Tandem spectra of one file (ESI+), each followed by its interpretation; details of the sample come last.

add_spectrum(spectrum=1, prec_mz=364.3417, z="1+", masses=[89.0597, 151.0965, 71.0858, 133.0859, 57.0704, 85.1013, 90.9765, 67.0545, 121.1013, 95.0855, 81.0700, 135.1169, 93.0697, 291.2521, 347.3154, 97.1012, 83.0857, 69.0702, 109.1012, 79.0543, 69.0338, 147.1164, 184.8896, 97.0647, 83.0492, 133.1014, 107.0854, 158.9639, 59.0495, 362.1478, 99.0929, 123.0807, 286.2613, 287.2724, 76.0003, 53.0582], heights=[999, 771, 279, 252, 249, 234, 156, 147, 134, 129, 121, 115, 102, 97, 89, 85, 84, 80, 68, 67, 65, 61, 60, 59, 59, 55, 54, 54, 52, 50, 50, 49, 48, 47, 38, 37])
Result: [M+NH4]+ of C20H42O4; a weak lead is 2-[2-(2-tetradecoxyethoxy)ethoxy]ethanol, CCCCCCCCCCCCCCOCCOCCOCCO or something close to it. RT = 409 s.
Peak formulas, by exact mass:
  57.0704: C4H9+
  59.0495: C3H7O+
  67.0545: C5H7+
  69.0338: C4H5O+
  69.0702: C5H9+
  71.0858: C5H11+
  79.0543: C6H7+
  81.0700: C6H9+
  83.0492: C5H7O+
  83.0857: C6H11+
  85.1013: C6H13+
  93.0697: C7H9+
  95.0855: C7H11+
  97.0647: C6H9O+
  97.1012: C7H13+
  107.0854: C8H11+
  109.1012: C8H13+
  121.1013: C9H13+
  123.0807: C8H11O+
  133.1014: C10H13+
  135.1169: C10H15+
  147.1164: C11H15+
  151.0965: C6H15O4+
  347.3154: C20H43O4+ (loss of NH3)
Structure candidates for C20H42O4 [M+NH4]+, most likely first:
  0.59 2-[2-(2-tetradecoxyethoxy)ethoxy]ethanol, CCCCCCCCCCCCCCOCCOCCOCCO
  0.41 other

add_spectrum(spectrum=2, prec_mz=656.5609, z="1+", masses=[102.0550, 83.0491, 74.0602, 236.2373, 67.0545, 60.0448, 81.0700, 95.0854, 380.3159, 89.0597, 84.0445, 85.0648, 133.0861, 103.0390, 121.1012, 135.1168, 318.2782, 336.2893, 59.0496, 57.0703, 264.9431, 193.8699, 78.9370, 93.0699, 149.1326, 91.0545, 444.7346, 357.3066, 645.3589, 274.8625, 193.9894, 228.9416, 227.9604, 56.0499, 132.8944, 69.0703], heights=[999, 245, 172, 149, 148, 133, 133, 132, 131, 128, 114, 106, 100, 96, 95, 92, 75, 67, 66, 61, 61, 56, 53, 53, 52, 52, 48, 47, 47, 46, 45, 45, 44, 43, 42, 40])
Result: Best ion formula, uncertain: C42H74NO4+. RT = 411 s.
Peak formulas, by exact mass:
  56.0499: C3H6N+
  57.0703: C4H9+
  59.0496: C3H7O+
  60.0448: C2H6NO+
  67.0545: C5H7+
  74.0602: C3H8NO+
  81.0700: C6H9+
  83.0491: C5H7O+
  84.0445: C4H6NO+
  85.0648: C5H9O+
  91.0545: C7H7+
  93.0699: C7H9+
  95.0854: C7H11+
  102.0550: C4H8NO2+
  103.0390: C4H7O3+
  121.1012: C9H13+
  135.1168: C10H15+
  149.1326: C11H17+
  236.2373: C16H30N+
  336.2893: C21H38NO2+
  380.3159: C23H42NO3+

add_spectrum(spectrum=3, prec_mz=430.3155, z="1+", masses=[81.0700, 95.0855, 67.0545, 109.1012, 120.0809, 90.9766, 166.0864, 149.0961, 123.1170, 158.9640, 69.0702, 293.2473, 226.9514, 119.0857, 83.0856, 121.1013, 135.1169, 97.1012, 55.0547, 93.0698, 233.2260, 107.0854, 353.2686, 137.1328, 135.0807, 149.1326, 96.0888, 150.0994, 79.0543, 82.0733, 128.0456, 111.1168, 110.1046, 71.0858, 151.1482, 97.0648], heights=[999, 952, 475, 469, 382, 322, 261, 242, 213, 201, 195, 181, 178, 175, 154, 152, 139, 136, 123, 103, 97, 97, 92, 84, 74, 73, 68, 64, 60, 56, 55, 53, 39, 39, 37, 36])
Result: Best ion formula, uncertain: C23H44NO6+. RT = 416 s.
Peak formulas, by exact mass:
  55.0547: C4H7+
  67.0545: C5H7+
  69.0702: C5H9+
  79.0543: C6H7+
  81.0700: C6H9+
  83.0856: C6H11+
  93.0698: C7H9+
  95.0855: C7H11+
  97.1012: C7H13+
  107.0854: C8H11+
  109.1012: C8H13+
  111.1168: C8H15+
  119.0857: C9H11+
  121.1013: C9H13+
  123.1170: C9H15+
  135.0807: C9H11O+
  135.1169: C10H15+
  137.1328: C10H17+
  149.0961: C10H13O+
  149.1326: C11H17+
  166.0864: C9H12NO2+
  233.2260: C17H29+
  293.2473: C19H33O2+
  353.2686: C21H37O4+ (loss of C2H7NO2)

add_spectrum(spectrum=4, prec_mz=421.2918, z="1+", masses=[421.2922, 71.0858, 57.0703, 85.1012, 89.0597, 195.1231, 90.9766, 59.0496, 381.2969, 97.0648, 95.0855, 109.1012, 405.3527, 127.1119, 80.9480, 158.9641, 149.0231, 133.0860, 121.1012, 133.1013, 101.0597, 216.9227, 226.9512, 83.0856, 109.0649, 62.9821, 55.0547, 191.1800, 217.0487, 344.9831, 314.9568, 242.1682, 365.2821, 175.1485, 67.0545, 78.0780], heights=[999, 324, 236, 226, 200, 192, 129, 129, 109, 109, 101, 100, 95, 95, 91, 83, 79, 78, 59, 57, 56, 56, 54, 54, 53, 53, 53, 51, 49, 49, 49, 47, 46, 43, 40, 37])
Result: Best ion formula, uncertain: C23H42NaO5+. Another ion of the same compound would help confirm this. RT = 419 s.
Peak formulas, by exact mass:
  55.0547: C4H7+
  57.0703: C4H9+
  59.0496: C3H7O+
  67.0545: C5H7+
  71.0858: C5H11+
  83.0856: C6H11+
  85.1012: C6H13+
  95.0855: C7H11+
  97.0648: C6H9O+
  101.0597: C5H9O2+
  109.0649: C7H9O+
  109.1012: C8H13+
  121.1012: C9H13+
  127.1119: C8H15O+
  133.1013: C10H13+
  175.1485: C13H19+
  191.1800: C14H23+
  195.1231: C8H19O5+
  421.2922: C23H42NaO5+ precursor

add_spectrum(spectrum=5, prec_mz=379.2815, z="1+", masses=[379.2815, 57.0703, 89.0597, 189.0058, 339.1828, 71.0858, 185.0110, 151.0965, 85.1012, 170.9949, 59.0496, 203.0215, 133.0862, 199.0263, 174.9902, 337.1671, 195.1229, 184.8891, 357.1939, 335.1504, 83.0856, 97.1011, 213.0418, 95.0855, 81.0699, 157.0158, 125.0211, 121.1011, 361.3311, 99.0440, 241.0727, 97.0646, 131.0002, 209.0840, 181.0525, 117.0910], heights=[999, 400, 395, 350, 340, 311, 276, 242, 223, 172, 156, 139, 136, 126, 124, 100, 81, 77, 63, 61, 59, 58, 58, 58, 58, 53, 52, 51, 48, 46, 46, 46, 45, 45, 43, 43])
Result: Best ion formula, uncertain: C21H40NaO4+. The call may need more than this one scan. RT = 422 s.
Peak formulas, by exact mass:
  57.0703: C4H9+
  59.0496: C3H7O+
  71.0858: C5H11+
  81.0699: C6H9+
  83.0856: C6H11+
  85.1012: C6H13+
  95.0855: C7H11+
  97.0646: C6H9O+
  97.1011: C7H13+
  99.0440: C5H7O2+
  117.0910: C6H13O2+
  121.1011: C9H13+
  125.0211: C4H6NaO3+
  151.0965: C6H15O4+
  379.2815: C21H40NaO4+ precursor

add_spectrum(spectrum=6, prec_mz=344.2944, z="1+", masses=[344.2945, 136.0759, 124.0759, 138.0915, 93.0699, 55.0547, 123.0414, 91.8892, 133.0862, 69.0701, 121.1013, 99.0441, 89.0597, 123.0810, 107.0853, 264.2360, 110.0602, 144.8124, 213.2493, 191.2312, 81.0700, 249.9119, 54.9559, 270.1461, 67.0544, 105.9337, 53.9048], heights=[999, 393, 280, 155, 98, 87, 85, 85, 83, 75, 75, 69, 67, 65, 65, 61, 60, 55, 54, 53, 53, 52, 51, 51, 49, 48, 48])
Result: Best ion formula, uncertain: C23H38NO+. RT = 437 s.
Peak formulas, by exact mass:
  55.0547: C4H7+
  67.0544: C5H7+
  69.0701: C5H9+
  81.0700: C6H9+
  93.0699: C7H9+
  107.0853: C8H11+
  110.0602: C6H8NO+
  121.1013: C9H13+
  123.0810: C8H11O+
  124.0759: C7H10NO+
  136.0759: C8H10NO+
  138.0915: C8H12NO+
  344.2945: C23H38NO+ precursor
Structure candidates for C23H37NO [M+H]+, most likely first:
  0.19 CC(C)C1CCC2C3C(C)CC4N(C)C(=O)C=CC4(C)C3CCC12C
  0.11 CCCCC1(C)CC2NC(=O)C=CC2(C)C2CCC3(C)CCCC3C21
  0.08 CCCC1(C)CC2N(C)C(=O)C=CC2(C)C2CCC3(C)CCCC3C21
  0.07 CCCC1CCC2C3C(C)CC4N(C)C(=O)C=CC4(C)C3CCC12C
  0.07 CC(C)CC1(C)CC2NC(=O)C=CC2(C)C2CCC3(C)CCCC3C21
  0.48 other

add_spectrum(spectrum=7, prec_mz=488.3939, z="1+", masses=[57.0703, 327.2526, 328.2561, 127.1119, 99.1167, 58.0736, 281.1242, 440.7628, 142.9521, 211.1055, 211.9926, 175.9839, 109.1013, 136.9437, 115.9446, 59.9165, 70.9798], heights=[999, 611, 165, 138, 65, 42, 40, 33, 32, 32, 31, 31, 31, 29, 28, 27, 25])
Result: Best ion formula, uncertain: C27H54NO6+. RT = 466 s.
Peak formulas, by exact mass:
  57.0703: C4H9+
  99.1167: C7H15+
  127.1119: C8H15O+
  327.2526: C19H35O4+

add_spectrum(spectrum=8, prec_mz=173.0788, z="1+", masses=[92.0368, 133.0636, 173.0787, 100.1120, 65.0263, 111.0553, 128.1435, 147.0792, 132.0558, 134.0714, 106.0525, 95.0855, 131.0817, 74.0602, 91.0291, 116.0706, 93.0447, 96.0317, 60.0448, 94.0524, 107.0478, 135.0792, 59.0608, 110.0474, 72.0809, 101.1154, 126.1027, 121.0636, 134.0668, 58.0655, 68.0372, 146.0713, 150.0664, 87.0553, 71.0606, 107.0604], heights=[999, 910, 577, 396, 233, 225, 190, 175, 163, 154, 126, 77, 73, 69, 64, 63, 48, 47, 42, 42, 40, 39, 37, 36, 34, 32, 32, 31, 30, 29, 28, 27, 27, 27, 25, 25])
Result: By mass alone: 134.0714 C7H8N3+, 131.0817 C5H11N2O2+, 116.0706 C5H10NO2+, 111.0553 C5H7N2O+, 91.0291 C5H3N2+. RT = 493 s

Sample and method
Source: Homo sapiens
Mass spectrometer: Q Exactive
Sample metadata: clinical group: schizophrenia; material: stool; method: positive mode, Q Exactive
Dataset: Schizophrenia and aging study
Tags: Metabolomics, Stool, LC/MS
